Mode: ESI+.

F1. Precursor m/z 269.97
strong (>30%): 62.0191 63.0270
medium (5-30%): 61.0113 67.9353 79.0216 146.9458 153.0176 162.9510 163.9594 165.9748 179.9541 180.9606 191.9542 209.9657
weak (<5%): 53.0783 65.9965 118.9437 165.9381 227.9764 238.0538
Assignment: Reads as inorganic or metal-containing ion. Estimated probability 0.80. RT 1.0 min.

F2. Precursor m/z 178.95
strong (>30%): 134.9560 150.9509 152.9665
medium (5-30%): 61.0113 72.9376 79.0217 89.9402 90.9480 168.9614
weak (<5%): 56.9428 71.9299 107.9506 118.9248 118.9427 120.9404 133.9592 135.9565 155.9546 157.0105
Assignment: Reads as inorganic or metal-containing ion. Estimated probability 0.80. RT 1.0 min.

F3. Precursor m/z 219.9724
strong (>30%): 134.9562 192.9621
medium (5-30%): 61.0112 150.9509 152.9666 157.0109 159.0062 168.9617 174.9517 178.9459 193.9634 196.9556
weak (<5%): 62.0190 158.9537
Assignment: Reads as inorganic or metal-containing ion. Estimated probability 0.80. RT 1.0 min.

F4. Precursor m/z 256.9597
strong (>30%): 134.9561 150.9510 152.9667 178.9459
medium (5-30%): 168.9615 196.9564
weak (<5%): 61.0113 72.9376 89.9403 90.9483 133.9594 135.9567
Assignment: Reads as inorganic or metal-containing ion. Estimated probability 0.80. RT 1.0 min.

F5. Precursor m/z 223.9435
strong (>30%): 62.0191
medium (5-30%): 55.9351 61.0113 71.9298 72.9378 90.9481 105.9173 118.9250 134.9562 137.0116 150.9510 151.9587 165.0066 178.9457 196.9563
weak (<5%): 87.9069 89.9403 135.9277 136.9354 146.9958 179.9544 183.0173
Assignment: Reads as inorganic or metal-containing ion. Estimated probability 0.80. RT 1.0 min.

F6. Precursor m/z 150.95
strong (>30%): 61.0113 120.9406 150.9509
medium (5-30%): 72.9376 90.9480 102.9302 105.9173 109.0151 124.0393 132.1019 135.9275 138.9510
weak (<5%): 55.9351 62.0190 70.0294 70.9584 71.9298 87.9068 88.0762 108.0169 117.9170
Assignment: Reads as inorganic or metal-containing ion. Estimated probability 0.80. RT 1.0 min.

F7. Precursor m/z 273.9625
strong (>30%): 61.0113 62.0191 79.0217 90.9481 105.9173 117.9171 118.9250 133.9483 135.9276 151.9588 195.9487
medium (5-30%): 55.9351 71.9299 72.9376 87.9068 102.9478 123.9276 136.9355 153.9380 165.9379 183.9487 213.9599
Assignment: Reads as inorganic or metal-containing ion. Estimated probability 0.80. RT 1.0 min.

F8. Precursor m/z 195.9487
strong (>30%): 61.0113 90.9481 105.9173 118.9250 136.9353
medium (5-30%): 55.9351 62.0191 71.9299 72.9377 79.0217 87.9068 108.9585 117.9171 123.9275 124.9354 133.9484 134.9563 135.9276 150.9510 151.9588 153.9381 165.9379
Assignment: Reads as inorganic or metal-containing ion. Estimated probability 0.80. RT 1.0 min.

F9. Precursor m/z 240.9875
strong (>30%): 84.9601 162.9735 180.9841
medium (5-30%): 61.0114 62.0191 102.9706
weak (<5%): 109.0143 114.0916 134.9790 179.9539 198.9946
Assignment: Reads as inorganic or metal-containing ion. A better scan would help confirm this. Estimated probability 0.78. RT 1.0 min.

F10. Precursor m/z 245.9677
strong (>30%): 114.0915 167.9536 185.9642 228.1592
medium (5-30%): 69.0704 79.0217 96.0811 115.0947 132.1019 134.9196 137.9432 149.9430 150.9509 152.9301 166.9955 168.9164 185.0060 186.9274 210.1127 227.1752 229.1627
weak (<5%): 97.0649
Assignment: Reads as inorganic or metal-containing ion. A better scan would help confirm this. Estimated probability 0.78. RT 1.0 min.

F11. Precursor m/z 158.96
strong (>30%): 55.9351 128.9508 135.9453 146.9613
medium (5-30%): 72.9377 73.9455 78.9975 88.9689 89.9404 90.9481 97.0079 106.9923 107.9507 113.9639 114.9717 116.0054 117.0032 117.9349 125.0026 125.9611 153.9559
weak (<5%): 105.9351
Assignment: Reads as inorganic or metal-containing ion. Estimated probability 0.80. RT 1.0 min.

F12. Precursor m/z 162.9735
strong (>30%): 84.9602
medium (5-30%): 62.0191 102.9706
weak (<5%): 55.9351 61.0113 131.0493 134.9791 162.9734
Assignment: Reads as inorganic or metal-containing ion. Estimated probability 0.80. RT 1.1 min.

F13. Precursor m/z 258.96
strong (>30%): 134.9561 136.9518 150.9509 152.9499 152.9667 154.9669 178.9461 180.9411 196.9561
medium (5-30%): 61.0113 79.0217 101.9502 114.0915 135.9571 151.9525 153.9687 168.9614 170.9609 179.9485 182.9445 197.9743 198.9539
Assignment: Reads as inorganic or metal-containing ion. Estimated probability 0.80. RT 1.1 min.

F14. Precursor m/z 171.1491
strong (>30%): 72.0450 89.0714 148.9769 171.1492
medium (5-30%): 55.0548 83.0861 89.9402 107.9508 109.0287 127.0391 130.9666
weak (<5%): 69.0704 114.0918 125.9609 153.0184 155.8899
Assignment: Small ions: 89.0714 C3H9N2O+, 83.0861 C6H11+, 72.0450 C3H6NO+, 55.0548 C4H7+. RT 1.1 min.

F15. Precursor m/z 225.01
strong (>30%): 62.0191 137.0117 165.0065
medium (5-30%): 55.9350 61.0113 64.0149 71.9299 72.9376 90.9480 96.0809 105.9172 114.0915 118.9248 119.0014 134.9561 136.9355 146.9959 150.9514 155.0223 166.0072 178.9455 183.0172
Assignment: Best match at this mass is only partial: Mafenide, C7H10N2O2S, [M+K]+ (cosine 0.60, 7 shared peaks). RT 1.1 min.

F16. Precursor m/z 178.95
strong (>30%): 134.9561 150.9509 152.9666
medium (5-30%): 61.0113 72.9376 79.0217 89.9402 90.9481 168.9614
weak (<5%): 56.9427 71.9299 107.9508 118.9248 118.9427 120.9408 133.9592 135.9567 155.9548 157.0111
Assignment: Reads as inorganic or metal-containing ion. Estimated probability 0.80. RT 1.1 min.

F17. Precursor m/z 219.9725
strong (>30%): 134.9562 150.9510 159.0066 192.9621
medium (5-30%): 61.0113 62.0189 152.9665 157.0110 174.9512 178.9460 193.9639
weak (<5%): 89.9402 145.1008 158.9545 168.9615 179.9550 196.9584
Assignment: Reads as inorganic or metal-containing ion. Estimated probability 0.80. RT 1.1 min.

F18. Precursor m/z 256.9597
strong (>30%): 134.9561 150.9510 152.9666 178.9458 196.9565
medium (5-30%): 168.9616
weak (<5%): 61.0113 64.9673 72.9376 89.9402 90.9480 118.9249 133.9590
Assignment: Reads as inorganic or metal-containing ion. Estimated probability 0.80. RT 1.1 min.

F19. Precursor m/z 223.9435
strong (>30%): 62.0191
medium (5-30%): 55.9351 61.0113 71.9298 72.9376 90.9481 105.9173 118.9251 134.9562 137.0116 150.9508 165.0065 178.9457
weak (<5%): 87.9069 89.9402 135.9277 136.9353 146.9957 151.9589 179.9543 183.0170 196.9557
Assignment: Reads as inorganic or metal-containing ion. Estimated probability 0.80. RT 1.1 min.

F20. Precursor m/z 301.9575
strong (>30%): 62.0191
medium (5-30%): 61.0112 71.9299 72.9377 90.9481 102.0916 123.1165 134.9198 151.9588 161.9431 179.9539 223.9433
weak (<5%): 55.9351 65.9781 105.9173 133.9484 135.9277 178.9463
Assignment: Reads as inorganic or metal-containing ion. Estimated probability 0.80. RT 1.1 min.

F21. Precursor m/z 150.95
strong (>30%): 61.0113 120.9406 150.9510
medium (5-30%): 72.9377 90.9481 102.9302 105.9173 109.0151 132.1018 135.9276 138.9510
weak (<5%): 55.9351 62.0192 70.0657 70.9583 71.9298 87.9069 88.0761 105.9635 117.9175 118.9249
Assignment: Reads as inorganic or metal-containing ion. Estimated probability 0.80. RT 1.1 min.

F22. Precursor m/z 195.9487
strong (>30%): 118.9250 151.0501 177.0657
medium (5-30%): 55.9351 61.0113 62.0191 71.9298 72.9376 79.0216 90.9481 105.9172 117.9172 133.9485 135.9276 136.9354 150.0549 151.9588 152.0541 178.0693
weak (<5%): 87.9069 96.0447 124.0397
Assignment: Reads as inorganic or metal-containing ion. Estimated probability 0.80. RT 1.1 min.

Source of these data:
Organism or sample type: Euphorbiaceae
MS platform: Q-Exactive Plus
Preparation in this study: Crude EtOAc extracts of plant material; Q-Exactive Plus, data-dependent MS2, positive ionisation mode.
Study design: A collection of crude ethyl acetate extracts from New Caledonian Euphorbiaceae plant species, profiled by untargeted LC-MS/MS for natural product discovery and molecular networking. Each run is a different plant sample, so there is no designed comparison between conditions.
Extract: ethyl acetate
Material: plant crude extract
Method: Q-Exactive Plus, ddMS2, positive mode
Setting: New Caledonia
Dataset: New Caledonian Euphorbiaceae part1
Keywords: euphorbiaceae, new-caledonia
